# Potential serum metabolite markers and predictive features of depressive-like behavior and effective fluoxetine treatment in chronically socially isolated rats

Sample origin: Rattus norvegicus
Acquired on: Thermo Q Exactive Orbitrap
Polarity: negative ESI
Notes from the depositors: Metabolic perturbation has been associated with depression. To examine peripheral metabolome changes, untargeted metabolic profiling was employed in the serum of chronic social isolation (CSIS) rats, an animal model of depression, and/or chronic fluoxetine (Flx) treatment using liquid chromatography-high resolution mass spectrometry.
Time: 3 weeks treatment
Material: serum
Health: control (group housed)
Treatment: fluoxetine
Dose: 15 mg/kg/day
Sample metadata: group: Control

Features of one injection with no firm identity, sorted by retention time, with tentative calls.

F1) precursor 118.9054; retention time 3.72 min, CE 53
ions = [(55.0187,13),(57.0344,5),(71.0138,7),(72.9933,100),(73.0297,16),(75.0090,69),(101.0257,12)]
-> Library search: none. No confident formula. The spectrum may be mixed.

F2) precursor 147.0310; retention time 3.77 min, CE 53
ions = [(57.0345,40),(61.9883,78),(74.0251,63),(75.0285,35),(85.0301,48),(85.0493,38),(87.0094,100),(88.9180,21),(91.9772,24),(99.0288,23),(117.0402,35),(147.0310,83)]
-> Best ion formula, uncertain: C5H7O5-. Much of the strong signal is not assigned to this ion. The spectrum may be mixed.

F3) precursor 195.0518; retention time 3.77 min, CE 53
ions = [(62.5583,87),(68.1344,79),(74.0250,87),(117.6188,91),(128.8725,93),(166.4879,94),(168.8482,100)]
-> Best ion formula, uncertain: C7H7N4O3-. Much of the strong signal is not assigned to this ion.

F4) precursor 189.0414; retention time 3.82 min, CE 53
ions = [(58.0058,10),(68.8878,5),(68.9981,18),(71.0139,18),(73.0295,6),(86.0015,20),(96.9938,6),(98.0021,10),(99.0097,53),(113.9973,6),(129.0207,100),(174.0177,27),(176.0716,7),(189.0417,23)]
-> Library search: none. No confident formula. Losses from the precursor: C2H4O2 to 129.0207.

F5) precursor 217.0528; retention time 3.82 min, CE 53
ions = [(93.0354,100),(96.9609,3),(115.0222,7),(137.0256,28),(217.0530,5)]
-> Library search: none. Formula candidates: C9H13O4S- (score 0.40, explains 77%). The spectrum may be mixed.

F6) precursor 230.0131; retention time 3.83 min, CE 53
ions = [(69.8959,5),(79.9577,13),(107.0389,100,"C6H5NO-•"),(128.9615,5),(150.0571,97,"C8H8NO2- loss of SO3"),(230.0124,32,"C8H8NO5S- (precursor)")]
-> [M-H]- of C8H9NO5S, probably Paracetamol sulfate, CC(=O)Nc1ccc(OS(=O)(=O)O)cc1. This scan alone may not settle the call.
Possible structures for C8H9NO5S [M-H]- (probability): Paracetamol sulfate, CC(=O)Nc1ccc(OS(=O)(=O)O)cc1 (0.86); other (0.14)

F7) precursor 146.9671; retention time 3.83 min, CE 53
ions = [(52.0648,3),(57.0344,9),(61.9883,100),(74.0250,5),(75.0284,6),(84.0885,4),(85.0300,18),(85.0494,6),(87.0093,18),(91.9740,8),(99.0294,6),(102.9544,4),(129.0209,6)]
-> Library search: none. No confident formula. The spectrum may be mixed.

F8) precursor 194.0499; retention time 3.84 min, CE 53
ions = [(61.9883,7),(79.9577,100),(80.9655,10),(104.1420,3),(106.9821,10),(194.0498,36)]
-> Likely inorganic or metal-containing ion. This scan alone may not settle the call.

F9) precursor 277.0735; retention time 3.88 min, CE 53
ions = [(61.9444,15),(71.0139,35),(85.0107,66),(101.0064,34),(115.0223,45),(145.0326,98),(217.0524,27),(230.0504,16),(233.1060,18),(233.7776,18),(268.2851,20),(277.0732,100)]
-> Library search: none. No confident formula. Losses from the precursor: C5H8O4 to 145.0326, C6H10O5 to 115.0223.

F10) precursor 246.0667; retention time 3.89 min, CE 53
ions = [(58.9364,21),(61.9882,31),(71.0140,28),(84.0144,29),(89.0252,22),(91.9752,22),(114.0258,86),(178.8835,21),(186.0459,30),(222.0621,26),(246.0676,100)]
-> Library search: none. No confident formula. Losses from the precursor: C2H4O2 to 186.0459, C5H8O4 to 114.0258, C6H10O5 to 84.0144.

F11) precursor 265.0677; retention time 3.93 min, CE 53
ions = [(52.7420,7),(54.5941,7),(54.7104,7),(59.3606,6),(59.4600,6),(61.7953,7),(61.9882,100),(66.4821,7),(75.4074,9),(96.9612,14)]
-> Best ion formula, uncertain: C8H13N2O8-. This scan alone may not settle the call.

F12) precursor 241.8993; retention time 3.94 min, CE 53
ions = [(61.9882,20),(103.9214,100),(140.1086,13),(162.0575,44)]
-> Likely inorganic or metal-containing ion. This scan alone may not settle the call.

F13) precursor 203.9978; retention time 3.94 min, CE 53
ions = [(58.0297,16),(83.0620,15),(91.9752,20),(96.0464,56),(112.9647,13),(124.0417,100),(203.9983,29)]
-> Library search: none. No confident formula. Losses from the precursor: SO3 to 124.0417.

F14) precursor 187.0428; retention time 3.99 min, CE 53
ions = [(71.0141,5,"C3H3O2-"),(115.0221,100,"C5H7OS- loss of C3H4O2"),(187.0427,69,"C8H11O3S- (precursor)")]
-> Ion C8H11O3S-, likely [M-H]- of C8H12O3S; structure open.

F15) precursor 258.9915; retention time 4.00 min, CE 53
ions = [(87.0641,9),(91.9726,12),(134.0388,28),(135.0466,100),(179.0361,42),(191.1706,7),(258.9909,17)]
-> Best ion formula, uncertain: C9H7O7S-. This spectrum alone may not be enough to confirm it.

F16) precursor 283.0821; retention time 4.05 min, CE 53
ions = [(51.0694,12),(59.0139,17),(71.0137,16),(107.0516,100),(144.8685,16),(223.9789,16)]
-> Ion C13H15O7-, likely [M-H]- of C13H16O7; structure open.

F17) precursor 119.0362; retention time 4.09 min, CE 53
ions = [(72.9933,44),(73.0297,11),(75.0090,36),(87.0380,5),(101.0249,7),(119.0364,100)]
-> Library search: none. No confident formula.

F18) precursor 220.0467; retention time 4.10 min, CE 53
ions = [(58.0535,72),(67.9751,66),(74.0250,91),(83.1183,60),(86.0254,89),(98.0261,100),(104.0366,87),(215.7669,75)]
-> Best ion formula, uncertain: C7H10NO7-. This scan alone may not settle the call.

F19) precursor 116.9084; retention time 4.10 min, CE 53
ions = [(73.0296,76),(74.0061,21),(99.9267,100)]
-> Likely inorganic or metal-containing ion. This scan alone may not settle the call. The spectrum may be mixed.
